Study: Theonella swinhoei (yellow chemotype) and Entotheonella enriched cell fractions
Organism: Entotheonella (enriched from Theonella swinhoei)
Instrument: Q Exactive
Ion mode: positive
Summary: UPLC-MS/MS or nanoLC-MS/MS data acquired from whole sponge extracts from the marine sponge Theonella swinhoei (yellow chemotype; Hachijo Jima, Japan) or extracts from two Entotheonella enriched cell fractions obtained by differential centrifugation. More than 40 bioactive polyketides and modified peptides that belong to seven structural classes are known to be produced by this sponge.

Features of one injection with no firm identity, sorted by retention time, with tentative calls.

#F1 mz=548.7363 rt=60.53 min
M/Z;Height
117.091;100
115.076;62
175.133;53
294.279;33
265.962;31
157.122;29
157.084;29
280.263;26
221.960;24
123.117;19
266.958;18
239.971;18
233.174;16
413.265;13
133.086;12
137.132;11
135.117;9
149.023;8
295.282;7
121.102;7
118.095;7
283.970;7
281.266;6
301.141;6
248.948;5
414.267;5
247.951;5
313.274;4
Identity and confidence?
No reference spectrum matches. No confident formula. Small ions: 135.117 C10H15+, 123.117 C9H15+, 121.102 C9H13+, 117.091 C6H13O2+, 115.076 C6H11O2+.

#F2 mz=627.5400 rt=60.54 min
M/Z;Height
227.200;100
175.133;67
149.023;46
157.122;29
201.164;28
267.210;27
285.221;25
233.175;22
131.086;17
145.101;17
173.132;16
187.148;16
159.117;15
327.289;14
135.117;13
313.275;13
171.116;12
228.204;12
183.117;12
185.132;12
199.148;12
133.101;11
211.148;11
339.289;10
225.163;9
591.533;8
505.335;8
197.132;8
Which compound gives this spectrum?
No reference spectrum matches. No confident formula. Small ions: 159.117 C12H15+, 145.101 C11H13+, 135.117 C10H15+, 131.086 C10H11+.

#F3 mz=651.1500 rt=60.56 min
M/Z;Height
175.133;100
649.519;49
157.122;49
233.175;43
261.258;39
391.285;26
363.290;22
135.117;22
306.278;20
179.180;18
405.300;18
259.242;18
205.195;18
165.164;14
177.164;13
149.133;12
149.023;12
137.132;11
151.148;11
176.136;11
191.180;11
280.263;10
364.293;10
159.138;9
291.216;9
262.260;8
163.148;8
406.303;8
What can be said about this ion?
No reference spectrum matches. No confident formula. Small ions: 163.148 C12H19+, 151.148 C11H19+, 149.133 C11H17+, 135.117 C10H15+.

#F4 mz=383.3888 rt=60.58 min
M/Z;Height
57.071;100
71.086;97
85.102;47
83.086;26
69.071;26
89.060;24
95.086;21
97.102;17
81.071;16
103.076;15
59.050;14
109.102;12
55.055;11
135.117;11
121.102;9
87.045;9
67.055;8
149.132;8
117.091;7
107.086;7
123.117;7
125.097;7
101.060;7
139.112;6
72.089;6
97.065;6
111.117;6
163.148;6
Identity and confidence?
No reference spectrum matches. No confident formula. Small ions: 163.148 C12H19+, 139.112 C9H15O+, 135.117 C10H15+, 125.097 C8H13O+, 123.117 C9H15+, 121.102 C9H13+, 117.091 C6H13O2+, 111.117 C8H15+, 109.102 C8H13+, 107.086 C8H11+, 103.076 C5H11O2+, 101.060 C5H9O2+, 97.102 C7H13+, 97.065 C6H9O+, 95.086 C7H11+, 89.060 C4H9O2+, 87.045 C4H7O2+, 85.102 C6H13+, 83.086 C6H11+, 81.071 C6H9+, 71.086 C5H11+, 69.071 C5H9+, 67.055 C5H7+, 59.050 C3H7O+.

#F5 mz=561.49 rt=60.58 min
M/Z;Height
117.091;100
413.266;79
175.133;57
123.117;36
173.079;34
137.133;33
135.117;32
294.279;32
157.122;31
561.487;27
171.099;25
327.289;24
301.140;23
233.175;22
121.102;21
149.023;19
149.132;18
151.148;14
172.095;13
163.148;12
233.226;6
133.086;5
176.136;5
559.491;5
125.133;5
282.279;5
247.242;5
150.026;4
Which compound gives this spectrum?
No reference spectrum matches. No confident formula. Small ions: 163.148 C12H19+, 137.133 C10H17+, 135.117 C10H15+, 125.133 C9H17+, 123.117 C9H15+, 121.102 C9H13+, 117.091 C6H13O2+.

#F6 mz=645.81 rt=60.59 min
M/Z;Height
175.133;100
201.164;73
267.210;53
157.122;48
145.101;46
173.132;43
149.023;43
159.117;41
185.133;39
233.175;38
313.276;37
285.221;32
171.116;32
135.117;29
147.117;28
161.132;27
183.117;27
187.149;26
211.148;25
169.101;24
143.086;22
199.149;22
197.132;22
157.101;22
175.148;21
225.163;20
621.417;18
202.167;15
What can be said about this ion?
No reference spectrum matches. No confident formula. Small ions: 157.101 C12H13+, 147.117 C11H15+, 143.086 C11H11+, 135.117 C10H15+.

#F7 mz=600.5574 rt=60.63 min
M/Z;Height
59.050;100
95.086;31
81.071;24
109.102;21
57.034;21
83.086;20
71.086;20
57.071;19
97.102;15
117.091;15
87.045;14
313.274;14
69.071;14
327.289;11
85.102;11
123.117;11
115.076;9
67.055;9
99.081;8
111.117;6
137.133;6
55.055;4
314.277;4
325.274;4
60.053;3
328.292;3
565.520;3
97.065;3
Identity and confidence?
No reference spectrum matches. No confident formula. Small ions: 137.133 C10H17+, 123.117 C9H15+, 117.091 C6H13O2+, 115.076 C6H11O2+, 111.117 C8H15+, 109.102 C8H13+, 99.081 C6H11O+, 97.102 C7H13+, 95.086 C7H11+, 87.045 C4H7O2+, 85.102 C6H13+, 83.086 C6H11+, 81.071 C6H9+, 71.086 C5H11+, 69.071 C5H9+, 67.055 C5H7+, 59.050 C3H7O+.

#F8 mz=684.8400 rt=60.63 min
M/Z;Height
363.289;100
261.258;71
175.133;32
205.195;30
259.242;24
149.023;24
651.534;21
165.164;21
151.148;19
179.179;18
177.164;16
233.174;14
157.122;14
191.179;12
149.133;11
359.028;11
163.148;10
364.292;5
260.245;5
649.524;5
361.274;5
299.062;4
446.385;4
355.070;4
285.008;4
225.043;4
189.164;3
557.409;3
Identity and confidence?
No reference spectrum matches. No confident formula. Small ions: 165.164 C12H21+, 151.148 C11H19+, 149.133 C11H17+.
